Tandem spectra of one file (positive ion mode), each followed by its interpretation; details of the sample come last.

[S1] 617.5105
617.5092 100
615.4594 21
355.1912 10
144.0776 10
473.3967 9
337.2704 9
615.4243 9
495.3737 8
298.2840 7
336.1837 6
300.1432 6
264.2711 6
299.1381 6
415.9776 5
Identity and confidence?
Best ion formula, uncertain: C37H70NaO5+. A better scan would help confirm this. Observed at 10.2 min.

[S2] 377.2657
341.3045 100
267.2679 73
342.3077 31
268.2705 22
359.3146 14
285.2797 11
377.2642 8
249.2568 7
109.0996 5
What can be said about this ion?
Best ion formula, uncertain: C21H38NaO4+. A better scan would help confirm this. Much of the strong signal is not assigned to this ion. Observed at 10.2 min.

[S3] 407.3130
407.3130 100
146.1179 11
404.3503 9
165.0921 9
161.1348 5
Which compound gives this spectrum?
The ion is C23H44NaO4+. Another ion of the same compound would help confirm this. Observed at 10.4 min.

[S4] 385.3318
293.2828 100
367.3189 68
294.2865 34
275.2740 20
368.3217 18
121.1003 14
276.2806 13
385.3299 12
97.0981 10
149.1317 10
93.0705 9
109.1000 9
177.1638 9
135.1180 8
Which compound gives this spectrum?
Fragment formulas: 367.3189 C23H43O3+, 293.2828 C20H37O+, 275.2740 C20H35+, 121.1003 C9H13+. A weak lead: MG 20:1, C23H44O4, [M+H]+. Observed at 10.4 min.

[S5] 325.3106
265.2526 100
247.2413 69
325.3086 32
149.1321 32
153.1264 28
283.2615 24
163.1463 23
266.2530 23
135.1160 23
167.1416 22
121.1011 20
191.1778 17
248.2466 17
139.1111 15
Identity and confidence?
Fragments: 283.2615 C18H35O2+, 265.2526 C18H33O+, 247.2413 C18H31+, 153.1264 C10H17O+, 149.1321 C11H17+, 135.1160 C10H15+. Ion C21H41O2+, likely [M+H]+ of C21H40O2; structure open. Class: Fatty Acyls. Observed at 10.4 min.

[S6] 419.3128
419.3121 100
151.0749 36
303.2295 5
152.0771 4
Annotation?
Fragments: 303.2295 C18H32NaO2+, 151.0749 C9H11O2+. Best ion formula, uncertain: C24H44NaO4+. Observed at 10.5 min.

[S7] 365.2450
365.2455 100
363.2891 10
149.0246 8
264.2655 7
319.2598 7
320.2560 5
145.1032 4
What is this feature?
The ion is C23H34NaO2+. Another ion of the same compound would help confirm this. Observed at 10.5 min.

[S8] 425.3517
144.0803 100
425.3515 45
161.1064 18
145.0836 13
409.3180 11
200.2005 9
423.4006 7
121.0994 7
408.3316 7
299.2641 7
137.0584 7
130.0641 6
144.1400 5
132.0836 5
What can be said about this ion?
Low-mass fragments fit 161.1064 C10H13N2+, 144.0803 C10H10N+, 130.0641 C9H8N+. Candidate ion formulas, none certain: C28H45N2O+ 0.43. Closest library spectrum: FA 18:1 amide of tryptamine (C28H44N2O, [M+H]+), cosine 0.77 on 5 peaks; too weak to name it. Observed at 10.5 min.

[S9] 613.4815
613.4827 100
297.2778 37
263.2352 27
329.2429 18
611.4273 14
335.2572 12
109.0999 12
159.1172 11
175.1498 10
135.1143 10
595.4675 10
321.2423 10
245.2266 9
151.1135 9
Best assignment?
Fragments: 335.2572 C21H35O3+, 321.2423 C20H33O3+, 297.2778 C19H37O2+, 263.2352 C18H31O+, 245.2266 C18H29+, 159.1172 C12H15+. Best ion formula, uncertain: C39H65O5+. Observed at 10.9 min.

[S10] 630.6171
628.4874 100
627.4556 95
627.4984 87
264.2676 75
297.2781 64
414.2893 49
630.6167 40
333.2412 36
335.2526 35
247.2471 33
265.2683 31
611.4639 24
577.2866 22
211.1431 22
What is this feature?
Best ion formula, uncertain: C42H80NO2+. Another ion of the same compound would help confirm this. Observed at 10.9 min.

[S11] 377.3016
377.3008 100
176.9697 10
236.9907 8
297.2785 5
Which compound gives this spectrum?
Best ion formula, uncertain: C22H42NaO3+. Another ion of the same compound would help confirm this. Observed at 10.9 min.

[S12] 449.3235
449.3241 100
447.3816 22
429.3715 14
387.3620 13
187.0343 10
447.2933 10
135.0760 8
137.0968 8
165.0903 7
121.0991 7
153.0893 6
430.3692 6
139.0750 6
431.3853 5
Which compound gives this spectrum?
The ion is C25H46NaO5+. Another ion of the same compound would help confirm this. Observed at 11.0 min.

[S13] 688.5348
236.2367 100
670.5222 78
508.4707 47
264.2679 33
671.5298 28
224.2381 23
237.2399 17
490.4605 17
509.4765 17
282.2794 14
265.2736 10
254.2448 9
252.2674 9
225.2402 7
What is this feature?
Precursor loses H2O to 670.5222, C6H12O6 to 508.4707. Assigned ions: 670.5222 C38H72NO8+, 508.4707 C32H62NO3+, 236.2367 C16H30N+. A weak lead: HexCer 32:1;O3, C38H73NO9, [M+H]+. Observed at 11.0 min.

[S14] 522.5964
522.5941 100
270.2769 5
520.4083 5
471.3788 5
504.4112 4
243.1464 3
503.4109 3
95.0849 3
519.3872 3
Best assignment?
Best ion formula, uncertain: C36H76N+. Observed at 11.1 min.

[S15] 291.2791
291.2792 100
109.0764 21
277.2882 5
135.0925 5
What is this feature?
Ion C19H35N2+, likely [M+H]+ of C19H34N2; structure open. Observed at 11.1 min.

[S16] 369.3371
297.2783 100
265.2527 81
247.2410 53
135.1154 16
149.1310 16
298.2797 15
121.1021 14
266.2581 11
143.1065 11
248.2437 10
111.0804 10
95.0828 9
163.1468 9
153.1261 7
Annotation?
Low-mass fragments fit 143.1065 C8H15O2+, 111.0804 C7H11O+. Candidate ion formulas, none certain: C23H45O3+ 0.13. Observed at 11.2 min.

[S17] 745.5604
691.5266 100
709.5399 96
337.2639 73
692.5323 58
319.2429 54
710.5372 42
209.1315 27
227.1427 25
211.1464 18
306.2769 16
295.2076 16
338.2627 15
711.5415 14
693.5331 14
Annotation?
Precursor loses 2 H2O to 709.5399, 3 H2O to 691.5266. Observed at 11.2 min.

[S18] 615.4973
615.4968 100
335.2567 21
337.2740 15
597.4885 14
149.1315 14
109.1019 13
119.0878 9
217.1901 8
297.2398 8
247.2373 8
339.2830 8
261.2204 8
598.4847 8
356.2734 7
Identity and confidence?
Fragment formulas: 337.2740 C21H37O3+, 335.2567 C21H35O3+. Ion C39H67O5+, likely [M+H]+ of C39H66O5; structure open. Class: Glycerolipids. Observed at 11.4 min.

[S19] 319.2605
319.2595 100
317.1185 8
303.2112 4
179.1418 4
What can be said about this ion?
The ion is C19H36NaO2+. Another ion of the same compound would help confirm this. Observed at 11.4 min.

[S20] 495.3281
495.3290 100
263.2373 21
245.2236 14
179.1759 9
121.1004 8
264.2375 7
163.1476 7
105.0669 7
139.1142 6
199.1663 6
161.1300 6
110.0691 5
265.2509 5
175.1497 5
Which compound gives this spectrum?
Low-mass fragments fit 163.1476 C12H19+, 121.1004 C9H13+. Observed at 11.5 min.

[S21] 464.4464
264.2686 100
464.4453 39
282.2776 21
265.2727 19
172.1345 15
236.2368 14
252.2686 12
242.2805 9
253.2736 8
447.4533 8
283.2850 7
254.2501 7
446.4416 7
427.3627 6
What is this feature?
The ion is C30H58NO2+. Class: Sphingolipids. A better scan would help confirm this. Observed at 11.9 min.

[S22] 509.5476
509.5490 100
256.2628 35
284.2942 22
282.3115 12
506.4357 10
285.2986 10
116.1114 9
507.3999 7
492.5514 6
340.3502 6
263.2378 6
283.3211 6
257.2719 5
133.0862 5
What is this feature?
The ion is C34H70NO+. What was isolated is the M+1 isotope of that ion. Observed at 11.9 min.

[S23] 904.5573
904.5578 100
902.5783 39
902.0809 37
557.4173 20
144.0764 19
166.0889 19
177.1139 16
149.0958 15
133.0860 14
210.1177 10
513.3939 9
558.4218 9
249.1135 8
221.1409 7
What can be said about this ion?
Low-mass fragments fit 149.0958 C10H13O+, 144.0764 C5H10N3O2+, 133.0860 C6H13O3+. Commonly read as 133.0860 (polyethylene glycol unit), though other structures fit. Observed at 12.0 min.

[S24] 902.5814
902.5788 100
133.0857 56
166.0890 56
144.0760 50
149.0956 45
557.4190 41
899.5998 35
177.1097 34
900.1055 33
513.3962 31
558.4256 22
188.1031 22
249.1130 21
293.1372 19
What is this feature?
Low-mass fragments fit 144.0760 C5H10N3O2+, 133.0857 C6H13O3+. Commonly read as 133.0857 (polyethylene glycol unit), though other structures fit. Observed at 12.0 min.

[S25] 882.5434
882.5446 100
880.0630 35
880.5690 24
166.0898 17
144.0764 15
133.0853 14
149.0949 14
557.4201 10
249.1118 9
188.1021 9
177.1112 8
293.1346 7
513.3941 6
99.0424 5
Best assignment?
Low-mass fragments fit 144.0764 C5H10N3O2+. Observed at 12.0 min.

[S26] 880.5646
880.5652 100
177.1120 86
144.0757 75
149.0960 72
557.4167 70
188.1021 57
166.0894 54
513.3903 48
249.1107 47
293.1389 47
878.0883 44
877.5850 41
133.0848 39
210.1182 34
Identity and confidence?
Low-mass fragments fit 149.0960 C10H13O+, 144.0757 C5H10N3O2+. Observed at 12.0 min.

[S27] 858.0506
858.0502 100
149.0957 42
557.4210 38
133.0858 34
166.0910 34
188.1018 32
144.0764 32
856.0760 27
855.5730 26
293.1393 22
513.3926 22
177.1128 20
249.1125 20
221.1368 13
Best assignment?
Low-mass fragments fit 144.0764 C5H10N3O2+, 133.0858 C6H13O3+. Commonly read as 133.0858 (polyethylene glycol unit), though other structures fit. Observed at 12.0 min.

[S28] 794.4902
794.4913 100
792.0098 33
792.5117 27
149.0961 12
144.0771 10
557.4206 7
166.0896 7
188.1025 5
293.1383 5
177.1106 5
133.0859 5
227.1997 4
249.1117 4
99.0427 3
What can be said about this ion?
Low-mass fragments fit 149.0961 C10H13O+, 133.0859 C6H13O3+. Observed at 12.1 min.

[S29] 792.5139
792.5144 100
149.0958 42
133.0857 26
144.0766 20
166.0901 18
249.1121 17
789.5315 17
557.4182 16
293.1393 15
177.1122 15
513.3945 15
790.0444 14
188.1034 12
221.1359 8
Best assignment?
Low-mass fragments fit 133.0857 C6H13O3+. Commonly read as 133.0857 (polyethylene glycol unit), though other structures fit. Observed at 12.1 min.

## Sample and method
Organism or sample type: Homo sapiens
Instrument: maXis
Study design: Fecal samples from people with cystic fibrosis were profiled by LC-MS for GNPS analysis.
Sample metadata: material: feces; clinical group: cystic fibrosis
Data set: CF Fecal study
